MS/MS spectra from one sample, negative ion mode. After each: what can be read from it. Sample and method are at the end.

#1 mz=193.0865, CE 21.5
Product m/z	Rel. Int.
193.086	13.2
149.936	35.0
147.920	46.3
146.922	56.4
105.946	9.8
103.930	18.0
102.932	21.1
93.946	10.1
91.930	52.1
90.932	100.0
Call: Reads as inorganic or metal-containing ion. (p = 0.80) The spectrum may be mixed. Retention time: 2.4 min.

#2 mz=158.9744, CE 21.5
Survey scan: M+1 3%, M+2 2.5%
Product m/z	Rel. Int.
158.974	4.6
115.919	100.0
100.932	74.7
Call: Reads as inorganic or metal-containing ion. (p = 0.80). Retention time: 2.4 min.

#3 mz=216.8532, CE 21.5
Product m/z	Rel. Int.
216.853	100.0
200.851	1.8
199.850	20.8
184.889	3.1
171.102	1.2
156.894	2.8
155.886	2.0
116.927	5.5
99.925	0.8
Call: Reads as inorganic or metal-containing ion. (p = 0.80). Retention time: 2.4 min.

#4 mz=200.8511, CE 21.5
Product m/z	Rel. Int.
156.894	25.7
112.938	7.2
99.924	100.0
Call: Reads as inorganic or metal-containing ion. A better scan would help confirm this. (p = 0.78) The spectrum may be mixed. Retention time: 2.4 min.

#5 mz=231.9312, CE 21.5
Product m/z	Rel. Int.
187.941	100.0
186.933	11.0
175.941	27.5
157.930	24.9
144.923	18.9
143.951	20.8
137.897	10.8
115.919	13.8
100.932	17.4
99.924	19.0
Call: Reads as inorganic or metal-containing ion. (p = 0.80). Retention time: 2.4 min.

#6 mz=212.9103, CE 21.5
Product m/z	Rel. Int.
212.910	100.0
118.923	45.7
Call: Reads as inorganic or metal-containing ion. (p = 0.80). Retention time: 2.4 min.

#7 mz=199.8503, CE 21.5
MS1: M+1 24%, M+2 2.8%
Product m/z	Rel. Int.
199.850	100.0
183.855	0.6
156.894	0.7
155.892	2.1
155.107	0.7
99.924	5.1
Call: Reads as inorganic or metal-containing ion. (p = 0.80). Retention time: 2.4 min.

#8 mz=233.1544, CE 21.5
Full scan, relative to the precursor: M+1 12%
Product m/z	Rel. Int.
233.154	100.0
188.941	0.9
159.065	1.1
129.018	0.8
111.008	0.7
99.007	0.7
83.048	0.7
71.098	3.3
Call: Best ion formula, uncertain: C15H21O2-. Possibly formed in the source. Retention time: 2.5 min.

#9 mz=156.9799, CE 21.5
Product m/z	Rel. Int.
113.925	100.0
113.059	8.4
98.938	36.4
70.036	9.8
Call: Reads as inorganic or metal-containing ion. (p = 0.80). Retention time: 2.5 min.

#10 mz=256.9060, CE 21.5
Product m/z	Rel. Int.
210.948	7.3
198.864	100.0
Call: Reads as inorganic or metal-containing ion. A better scan would help confirm this. (p = 0.78). Retention time: 2.5 min.

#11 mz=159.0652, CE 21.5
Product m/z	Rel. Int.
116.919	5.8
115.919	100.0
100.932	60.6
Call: Reads as inorganic or metal-containing ion. (p = 0.80) The spectrum may be mixed. Retention time: 2.5 min.

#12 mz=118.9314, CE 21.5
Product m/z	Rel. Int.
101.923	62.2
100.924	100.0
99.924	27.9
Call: Reads as inorganic or metal-containing ion. (p = 0.80) The spectrum may be mixed. Retention time: 2.5 min.

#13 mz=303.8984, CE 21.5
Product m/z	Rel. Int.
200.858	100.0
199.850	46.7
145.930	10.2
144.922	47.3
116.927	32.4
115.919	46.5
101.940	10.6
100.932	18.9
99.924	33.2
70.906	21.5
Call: Reads as inorganic or metal-containing ion. (p = 0.80). Retention time: 2.5 min.

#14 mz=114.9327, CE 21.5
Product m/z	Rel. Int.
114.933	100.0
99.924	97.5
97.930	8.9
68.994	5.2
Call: Reads as inorganic or metal-containing ion. A better scan would help confirm this. (p = 0.78). Retention time: 2.5 min.

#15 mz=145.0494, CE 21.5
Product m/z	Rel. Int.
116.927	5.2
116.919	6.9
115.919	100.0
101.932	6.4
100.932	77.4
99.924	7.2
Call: Reads as inorganic or metal-containing ion. (p = 0.80) The spectrum may be mixed. Retention time: 2.5 min.

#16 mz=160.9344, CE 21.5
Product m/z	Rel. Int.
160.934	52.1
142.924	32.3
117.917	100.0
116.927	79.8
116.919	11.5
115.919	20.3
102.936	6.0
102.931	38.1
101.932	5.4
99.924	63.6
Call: Reads as inorganic or metal-containing ion. (p = 0.80) The spectrum may be mixed. Retention time: 2.5 min.

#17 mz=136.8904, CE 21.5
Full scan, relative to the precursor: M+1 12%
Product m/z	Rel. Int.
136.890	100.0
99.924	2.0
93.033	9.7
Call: Reads as inorganic or metal-containing ion. A better scan would help confirm this. (p = 0.78). Retention time: 2.5 min.

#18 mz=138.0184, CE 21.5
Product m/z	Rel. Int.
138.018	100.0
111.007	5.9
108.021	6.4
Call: Reads as inorganic or metal-containing ion. A better scan would help confirm this. (p = 0.78). Retention time: 2.5 min.

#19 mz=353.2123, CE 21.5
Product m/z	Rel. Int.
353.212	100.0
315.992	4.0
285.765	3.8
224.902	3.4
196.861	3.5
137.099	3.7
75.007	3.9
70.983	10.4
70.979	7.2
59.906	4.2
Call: Composition C23H29O3-; not identified further. A better scan would help confirm this. Retention time: 2.5 min.

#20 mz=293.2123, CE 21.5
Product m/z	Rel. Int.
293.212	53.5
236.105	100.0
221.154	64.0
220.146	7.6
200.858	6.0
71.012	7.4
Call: Best ion formula, uncertain: C18H29O3-. This spectrum alone may not be enough to confirm it. The spectrum may be mixed. Retention time: 2.5 min.

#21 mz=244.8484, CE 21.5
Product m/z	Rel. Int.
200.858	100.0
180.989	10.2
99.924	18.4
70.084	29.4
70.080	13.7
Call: Reads as inorganic or metal-containing ion. A better scan would help confirm this. (p = 0.78). Retention time: 2.5 min.

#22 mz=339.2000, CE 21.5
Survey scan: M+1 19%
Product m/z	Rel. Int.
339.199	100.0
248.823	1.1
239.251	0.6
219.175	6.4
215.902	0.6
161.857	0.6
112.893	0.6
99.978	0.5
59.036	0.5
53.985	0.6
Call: Likely formula C19H32O3S ([M-H]-, ion C19H31O3S-). A better scan would help confirm this. (p = 0.91). Retention time: 2.5 min.
Annotated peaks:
  219.175 = C15H23O-
  339.199 = C19H31O3S- (precursor)

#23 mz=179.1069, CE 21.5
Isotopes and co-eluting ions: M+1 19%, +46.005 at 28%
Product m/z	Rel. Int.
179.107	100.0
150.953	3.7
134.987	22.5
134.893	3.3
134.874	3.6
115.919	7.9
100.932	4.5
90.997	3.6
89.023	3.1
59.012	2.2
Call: Reads as inorganic or metal-containing ion. (p = 0.80). Retention time: 2.5 min.

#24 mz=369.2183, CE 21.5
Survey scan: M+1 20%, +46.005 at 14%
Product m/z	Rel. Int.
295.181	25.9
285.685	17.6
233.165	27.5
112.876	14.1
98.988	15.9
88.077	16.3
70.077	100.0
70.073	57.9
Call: Best ion formula, uncertain: C22H29N2O3-. A better scan would help confirm this. Much of the strong signal is not assigned to this ion. Retention time: 2.5 min.

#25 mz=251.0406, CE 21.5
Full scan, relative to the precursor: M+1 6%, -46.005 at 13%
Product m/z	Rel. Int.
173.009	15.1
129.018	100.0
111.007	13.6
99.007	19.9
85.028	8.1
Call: Composition C8H11O9-; not identified further. Retention time: 2.5 min.

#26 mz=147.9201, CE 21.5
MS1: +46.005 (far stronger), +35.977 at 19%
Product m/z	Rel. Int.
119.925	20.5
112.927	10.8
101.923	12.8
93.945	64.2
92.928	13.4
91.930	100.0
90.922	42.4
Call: Reads as inorganic or metal-containing ion. (p = 0.80). Retention time: 2.5 min.

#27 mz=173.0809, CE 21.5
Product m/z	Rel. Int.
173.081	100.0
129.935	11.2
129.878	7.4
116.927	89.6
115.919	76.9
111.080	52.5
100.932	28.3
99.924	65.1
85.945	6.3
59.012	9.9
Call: Reads as inorganic or metal-containing ion. (p = 0.80). Retention time: 2.5 min.

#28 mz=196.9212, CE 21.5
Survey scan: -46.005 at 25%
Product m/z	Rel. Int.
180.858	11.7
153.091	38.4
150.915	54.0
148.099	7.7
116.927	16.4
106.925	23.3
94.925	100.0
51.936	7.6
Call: Reads as inorganic or metal-containing ion. A better scan would help confirm this. (p = 0.78). Retention time: 2.5 min.

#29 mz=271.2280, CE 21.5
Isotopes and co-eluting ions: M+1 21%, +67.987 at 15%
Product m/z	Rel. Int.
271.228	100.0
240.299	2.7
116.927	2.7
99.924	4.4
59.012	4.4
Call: Best ion formula, uncertain: C16H31O3-. A better scan would help confirm this. Retention time: 2.5 min.

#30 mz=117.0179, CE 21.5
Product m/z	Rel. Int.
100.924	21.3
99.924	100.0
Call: Reads as inorganic or metal-containing ion. A better scan would help confirm this. (p = 0.78) The spectrum may be mixed. Retention time: 2.5 min.

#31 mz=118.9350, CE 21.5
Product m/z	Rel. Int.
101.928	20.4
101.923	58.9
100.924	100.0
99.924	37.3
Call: Reads as inorganic or metal-containing ion. A better scan would help confirm this. (p = 0.78) The spectrum may be mixed. Retention time: 2.5 min.

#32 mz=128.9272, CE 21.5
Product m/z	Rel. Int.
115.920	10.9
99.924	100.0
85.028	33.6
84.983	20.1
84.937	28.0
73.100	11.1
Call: Reads as inorganic or metal-containing ion. (p = 0.80) The spectrum may be mixed. Retention time: 2.5 min.

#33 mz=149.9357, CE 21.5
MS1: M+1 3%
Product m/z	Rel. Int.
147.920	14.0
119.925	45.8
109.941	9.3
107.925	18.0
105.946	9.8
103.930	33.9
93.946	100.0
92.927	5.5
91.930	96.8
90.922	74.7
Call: Reads as inorganic or metal-containing ion. (p = 0.80). Retention time: 2.5 min.

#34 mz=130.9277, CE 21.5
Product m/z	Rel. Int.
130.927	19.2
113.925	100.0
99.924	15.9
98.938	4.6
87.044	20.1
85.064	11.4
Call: Reads as inorganic or metal-containing ion. (p = 0.80). Retention time: 2.5 min.

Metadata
Sample origin: Solanum lycopersicum
Mass spectrometer: Thermo Q Exactive Plus Orbitrap
Sample: extract: isopropanol/chloroform/methanol lipid extraction; treatment: hypoxia (48 h waterlogging); material: roots; method: C30 reversed phase, negative mode; strain: Moneymaker; chromatography: Reversed phase; Thermo Accucore C30 (150 x 2.1mm,2.6um)
Title: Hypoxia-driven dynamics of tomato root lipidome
